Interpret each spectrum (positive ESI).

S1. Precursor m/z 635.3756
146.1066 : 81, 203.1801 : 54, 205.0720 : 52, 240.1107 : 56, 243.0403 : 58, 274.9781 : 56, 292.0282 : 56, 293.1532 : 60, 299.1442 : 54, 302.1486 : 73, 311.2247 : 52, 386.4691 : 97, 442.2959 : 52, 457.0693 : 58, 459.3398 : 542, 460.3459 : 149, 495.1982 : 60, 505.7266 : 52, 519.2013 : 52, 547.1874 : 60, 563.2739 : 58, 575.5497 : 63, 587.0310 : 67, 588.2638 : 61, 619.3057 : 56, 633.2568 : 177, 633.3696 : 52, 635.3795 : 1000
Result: Tentative composition C33H56NaO10+. This scan alone may not settle the call. RT 4.8 min.

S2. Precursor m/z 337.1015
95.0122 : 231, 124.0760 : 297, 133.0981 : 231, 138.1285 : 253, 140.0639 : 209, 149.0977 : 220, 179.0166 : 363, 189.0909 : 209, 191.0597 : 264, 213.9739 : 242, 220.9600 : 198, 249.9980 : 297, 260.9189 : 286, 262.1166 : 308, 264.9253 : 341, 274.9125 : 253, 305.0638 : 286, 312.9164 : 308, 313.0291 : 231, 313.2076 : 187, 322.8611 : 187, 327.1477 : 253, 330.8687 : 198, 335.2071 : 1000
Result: Ion formula C18H18NaO5+; adduct and structure open. Another ion of the same compound would help confirm this. RT 5.0 min.

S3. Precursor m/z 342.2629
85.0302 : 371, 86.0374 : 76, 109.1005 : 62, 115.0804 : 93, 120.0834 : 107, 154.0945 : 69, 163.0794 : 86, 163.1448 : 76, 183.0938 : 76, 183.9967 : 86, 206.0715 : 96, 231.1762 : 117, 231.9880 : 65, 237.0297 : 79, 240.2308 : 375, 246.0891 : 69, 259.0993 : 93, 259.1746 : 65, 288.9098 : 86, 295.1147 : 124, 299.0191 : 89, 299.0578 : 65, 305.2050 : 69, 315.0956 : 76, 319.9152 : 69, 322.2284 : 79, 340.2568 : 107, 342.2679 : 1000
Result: Tentative composition C19H36NO4+. This scan alone may not settle the call. RT 4.7 min.

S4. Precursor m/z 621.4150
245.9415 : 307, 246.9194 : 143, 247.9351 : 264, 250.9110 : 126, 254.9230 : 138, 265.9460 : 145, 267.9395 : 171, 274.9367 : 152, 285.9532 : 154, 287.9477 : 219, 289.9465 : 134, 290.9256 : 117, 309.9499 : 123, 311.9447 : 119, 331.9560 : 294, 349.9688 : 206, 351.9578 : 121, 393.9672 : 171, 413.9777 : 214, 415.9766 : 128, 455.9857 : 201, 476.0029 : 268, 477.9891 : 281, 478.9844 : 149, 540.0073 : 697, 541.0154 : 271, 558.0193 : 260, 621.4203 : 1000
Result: Tentative composition C30H62NaO11+. Another ion of the same compound would help confirm this. Some main peaks are unassigned, so the spectrum may be mixed. RT 4.9 min.

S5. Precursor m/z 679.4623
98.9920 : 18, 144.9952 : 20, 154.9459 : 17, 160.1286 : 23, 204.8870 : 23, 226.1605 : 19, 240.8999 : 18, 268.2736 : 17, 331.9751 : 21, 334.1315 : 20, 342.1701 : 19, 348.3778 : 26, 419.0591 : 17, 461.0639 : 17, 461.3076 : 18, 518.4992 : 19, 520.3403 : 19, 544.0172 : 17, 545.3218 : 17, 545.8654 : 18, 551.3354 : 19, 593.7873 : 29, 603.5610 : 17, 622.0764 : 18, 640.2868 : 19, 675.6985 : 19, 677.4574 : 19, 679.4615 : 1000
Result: Tentative composition C33H68NaO12+. Another ion of the same compound would help confirm this. RT 5.1 min.

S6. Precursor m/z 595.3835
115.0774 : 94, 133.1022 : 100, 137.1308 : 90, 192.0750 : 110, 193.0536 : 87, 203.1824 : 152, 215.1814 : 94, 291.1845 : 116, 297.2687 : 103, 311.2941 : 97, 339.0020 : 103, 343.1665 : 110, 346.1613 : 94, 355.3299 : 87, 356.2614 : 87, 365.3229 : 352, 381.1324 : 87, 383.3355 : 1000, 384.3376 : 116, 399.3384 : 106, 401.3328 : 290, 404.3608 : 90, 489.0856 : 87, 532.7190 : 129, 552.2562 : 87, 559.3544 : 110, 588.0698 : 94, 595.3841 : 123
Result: Ion formula C33H55O9+; adduct and structure open. This scan alone may not settle the call. RT 4.8 min.
Fragment ions: 595.3841 = C33H55O9+ precursor; 401.3328 = C23H45O5+; 383.3355 = C27H43O+; 365.3229 = C27H41+; 311.2941 = C20H39O2+; 291.1845 = C14H27O6+; 215.1814 = C16H23+; 203.1824 = C15H23+; 133.1022 = C10H13+; 115.0774 = C6H11O2+

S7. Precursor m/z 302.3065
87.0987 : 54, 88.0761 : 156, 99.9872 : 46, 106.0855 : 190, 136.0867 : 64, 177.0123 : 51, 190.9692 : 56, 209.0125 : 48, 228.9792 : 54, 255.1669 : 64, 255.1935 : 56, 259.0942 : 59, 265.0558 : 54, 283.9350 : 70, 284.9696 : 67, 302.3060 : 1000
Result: Tentative composition C18H40NO2+. RT 5.3 min.

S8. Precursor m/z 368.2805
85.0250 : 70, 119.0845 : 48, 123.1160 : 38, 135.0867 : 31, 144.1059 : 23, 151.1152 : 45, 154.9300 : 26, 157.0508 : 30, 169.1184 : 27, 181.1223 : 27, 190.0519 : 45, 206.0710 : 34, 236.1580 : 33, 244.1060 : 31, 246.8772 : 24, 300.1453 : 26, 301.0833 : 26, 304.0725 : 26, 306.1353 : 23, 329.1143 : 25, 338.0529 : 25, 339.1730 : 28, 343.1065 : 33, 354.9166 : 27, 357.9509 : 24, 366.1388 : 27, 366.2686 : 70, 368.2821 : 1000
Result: Tentative composition C21H38NO4+. RT 4.9 min.

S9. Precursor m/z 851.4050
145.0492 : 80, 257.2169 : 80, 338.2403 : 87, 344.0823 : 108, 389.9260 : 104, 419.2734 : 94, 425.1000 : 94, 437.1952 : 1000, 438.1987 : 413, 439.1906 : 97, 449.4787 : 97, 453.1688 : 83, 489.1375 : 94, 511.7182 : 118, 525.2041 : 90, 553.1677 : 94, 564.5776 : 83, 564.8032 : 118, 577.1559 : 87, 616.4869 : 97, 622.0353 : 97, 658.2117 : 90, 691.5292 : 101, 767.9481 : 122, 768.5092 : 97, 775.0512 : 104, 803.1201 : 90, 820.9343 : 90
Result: Tentative composition C48H60NaO12+. This scan alone may not settle the call. RT 5.1 min.
Fragment ions: 577.1559 = C32H26NaO9+

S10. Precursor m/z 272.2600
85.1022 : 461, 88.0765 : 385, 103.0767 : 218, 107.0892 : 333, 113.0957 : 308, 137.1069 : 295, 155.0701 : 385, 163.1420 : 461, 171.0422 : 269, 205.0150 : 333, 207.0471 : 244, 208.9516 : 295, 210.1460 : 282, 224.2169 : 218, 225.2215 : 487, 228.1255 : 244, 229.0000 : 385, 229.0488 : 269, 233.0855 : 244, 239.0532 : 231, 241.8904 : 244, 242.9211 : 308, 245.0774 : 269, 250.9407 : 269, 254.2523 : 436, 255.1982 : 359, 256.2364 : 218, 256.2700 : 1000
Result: By mass alone: 88.0765 C4H10NO+, 85.1022 C6H13+. RT 4.8 min.

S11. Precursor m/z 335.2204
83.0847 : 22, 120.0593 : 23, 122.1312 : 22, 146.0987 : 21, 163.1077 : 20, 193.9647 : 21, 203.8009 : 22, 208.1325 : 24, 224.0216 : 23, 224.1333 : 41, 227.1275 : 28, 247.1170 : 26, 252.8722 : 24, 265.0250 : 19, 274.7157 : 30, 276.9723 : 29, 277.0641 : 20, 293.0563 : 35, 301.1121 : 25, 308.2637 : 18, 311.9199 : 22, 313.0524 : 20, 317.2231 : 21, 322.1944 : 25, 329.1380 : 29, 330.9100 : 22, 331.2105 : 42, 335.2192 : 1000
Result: Tentative composition C18H32NaO4+. This scan alone may not settle the call. RT 5.1 min.

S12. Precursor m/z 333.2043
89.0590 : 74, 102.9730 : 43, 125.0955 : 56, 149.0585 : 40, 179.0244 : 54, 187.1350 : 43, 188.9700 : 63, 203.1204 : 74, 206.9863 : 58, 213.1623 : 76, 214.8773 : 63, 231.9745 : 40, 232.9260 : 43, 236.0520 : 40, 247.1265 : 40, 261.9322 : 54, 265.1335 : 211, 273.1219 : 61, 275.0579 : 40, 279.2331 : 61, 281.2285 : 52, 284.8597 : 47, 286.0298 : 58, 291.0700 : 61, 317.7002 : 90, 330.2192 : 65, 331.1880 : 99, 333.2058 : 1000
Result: Ion formula C18H30NaO4+; adduct and structure open. Another ion of the same compound would help confirm this. RT 5.3 min.

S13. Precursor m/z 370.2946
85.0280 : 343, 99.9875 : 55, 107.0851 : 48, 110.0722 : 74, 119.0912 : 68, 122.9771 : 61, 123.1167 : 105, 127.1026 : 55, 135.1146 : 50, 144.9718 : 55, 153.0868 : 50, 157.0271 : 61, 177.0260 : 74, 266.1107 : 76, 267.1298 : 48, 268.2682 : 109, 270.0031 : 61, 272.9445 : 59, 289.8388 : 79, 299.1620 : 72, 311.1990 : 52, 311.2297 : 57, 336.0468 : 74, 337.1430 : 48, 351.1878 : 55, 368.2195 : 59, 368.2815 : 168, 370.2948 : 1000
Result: Ion formula C21H40NO4+; adduct and structure open. This scan alone may not settle the call. RT 5.3 min.

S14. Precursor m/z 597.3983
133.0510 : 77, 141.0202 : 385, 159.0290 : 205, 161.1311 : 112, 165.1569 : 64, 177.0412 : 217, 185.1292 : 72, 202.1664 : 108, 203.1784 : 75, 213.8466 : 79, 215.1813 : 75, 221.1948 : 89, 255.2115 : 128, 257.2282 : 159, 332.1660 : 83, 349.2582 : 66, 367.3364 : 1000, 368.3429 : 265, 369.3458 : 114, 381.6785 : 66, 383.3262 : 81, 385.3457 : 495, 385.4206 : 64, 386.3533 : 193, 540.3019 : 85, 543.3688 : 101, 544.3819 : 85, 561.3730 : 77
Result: Tentative composition C33H57O9+. This scan alone may not settle the call. RT 5.3 min.
Fragment ions: 543.3688 = C33H51O6+ (loss of 3 H2O); 385.3457 = C27H45O+; 367.3364 = C27H43+; 349.2582 = C18H37O6+; 257.2282 = C19H29+; 255.2115 = C19H27+; 215.1813 = C16H23+; 203.1784 = C15H23+; 177.0412 = C6H9O6+; 159.0290 = C6H7O5+; 141.0202 = C6H5O4+; 133.0510 = C5H9O4+

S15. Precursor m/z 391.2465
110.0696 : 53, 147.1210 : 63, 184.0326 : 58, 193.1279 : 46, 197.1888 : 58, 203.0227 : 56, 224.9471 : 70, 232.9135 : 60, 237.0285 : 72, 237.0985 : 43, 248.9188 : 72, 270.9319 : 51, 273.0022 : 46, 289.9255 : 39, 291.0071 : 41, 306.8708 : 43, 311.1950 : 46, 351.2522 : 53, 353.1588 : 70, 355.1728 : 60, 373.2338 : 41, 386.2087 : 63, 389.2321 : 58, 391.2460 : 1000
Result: Tentative composition C23H35O5+. This scan alone may not settle the call. RT 5.4 min.

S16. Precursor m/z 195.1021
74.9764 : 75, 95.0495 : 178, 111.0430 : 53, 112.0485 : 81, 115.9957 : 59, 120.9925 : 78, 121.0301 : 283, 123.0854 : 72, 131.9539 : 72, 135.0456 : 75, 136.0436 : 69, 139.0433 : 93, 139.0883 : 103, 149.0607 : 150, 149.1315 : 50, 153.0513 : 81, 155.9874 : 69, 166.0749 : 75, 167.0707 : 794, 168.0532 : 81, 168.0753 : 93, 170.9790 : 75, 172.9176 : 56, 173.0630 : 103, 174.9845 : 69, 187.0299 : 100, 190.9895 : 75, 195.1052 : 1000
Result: Mass differences fit C2H4 to 167.0707, C2H6O to 149.0607. Candidate ion formulas, none certain: C11H15O3+ (37% of fragment height). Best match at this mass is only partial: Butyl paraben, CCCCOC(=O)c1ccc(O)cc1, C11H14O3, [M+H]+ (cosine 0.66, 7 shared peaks). RT 5.0 min.

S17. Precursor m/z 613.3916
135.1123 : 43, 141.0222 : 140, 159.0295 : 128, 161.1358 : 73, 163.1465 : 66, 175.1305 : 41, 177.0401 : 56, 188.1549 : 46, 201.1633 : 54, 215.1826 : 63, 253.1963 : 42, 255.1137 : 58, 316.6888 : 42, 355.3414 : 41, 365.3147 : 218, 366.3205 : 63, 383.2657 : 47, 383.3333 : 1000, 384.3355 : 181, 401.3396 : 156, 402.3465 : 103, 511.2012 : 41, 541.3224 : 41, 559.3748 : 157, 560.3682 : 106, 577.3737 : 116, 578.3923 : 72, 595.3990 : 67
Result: Ion C33H57O10+, likely [M+H]+ of C33H56O10; structure open. Likely class: Steroids and steroid derivatives. This scan alone may not settle the call. RT 4.8 min.
Fragment ions: 577.3737 = C33H53O8+ (loss of 2 H2O); 401.3396 = C27H45O2+; 383.3333 = C27H43O+; 383.2657 = C18H39O8+; 355.3414 = C26H43+; 253.1963 = C19H25+; 215.1826 = C16H23+; 201.1633 = C15H21+; 177.0401 = C6H9O6+; 159.0295 = C6H7O5+
Chance of each structure for C33H56O10 [M+H]+: cholestane-3,7,12,25-tetrol-3-glucuronide, CC(CCCC(C)(C)O)C1CCC2C3C(O)CC4CC(OC5OC(C(=O)O)C(O)C(O)C5O)CCC4(C)C3CC(O)C12C, p=0.18; other, p=0.82

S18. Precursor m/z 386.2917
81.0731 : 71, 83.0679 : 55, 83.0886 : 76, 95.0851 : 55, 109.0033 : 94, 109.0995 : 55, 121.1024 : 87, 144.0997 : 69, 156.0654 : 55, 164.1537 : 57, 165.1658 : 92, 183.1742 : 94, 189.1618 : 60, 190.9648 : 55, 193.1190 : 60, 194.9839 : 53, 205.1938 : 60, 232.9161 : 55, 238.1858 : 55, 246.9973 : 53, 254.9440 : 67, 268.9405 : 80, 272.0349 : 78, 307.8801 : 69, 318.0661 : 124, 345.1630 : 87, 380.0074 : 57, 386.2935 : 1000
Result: Ion formula C21H40NO5+; adduct and structure open. This scan alone may not settle the call. RT 4.7 min.

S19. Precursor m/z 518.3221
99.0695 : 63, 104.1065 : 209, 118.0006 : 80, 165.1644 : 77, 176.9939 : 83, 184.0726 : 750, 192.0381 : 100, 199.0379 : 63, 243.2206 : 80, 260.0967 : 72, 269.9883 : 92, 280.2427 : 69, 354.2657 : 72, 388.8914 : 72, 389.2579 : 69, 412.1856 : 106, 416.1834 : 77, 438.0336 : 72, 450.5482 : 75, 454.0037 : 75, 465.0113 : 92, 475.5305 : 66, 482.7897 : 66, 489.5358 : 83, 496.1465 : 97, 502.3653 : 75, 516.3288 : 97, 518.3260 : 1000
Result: A weak lead: LPC 18:3, C26H48NO7P, [M+H]+. This scan alone may not settle the call. RT 5.5 min.
Fragment ions: 518.3260 = C26H49NO7P+ precursor; 354.2657 = C20H36NO4+; 184.0726 = C5H15NO4P+; 176.9939 = C5H6O5P+; 165.1644 = C12H21+; 104.1065 = C5H14NO+

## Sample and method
Organism or sample type: Homo sapiens
Mass spectrometer: impact
Preparation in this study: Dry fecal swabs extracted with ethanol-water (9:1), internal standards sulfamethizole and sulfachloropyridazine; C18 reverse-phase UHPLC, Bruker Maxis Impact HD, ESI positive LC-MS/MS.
Run details: method: C18 reverse phase, ESI positive, Maxis Impact HD; material: feces; clinical group: healthy; time: day 18; extract: ethanol-water (9:1)
Project: Malawi Legume Study
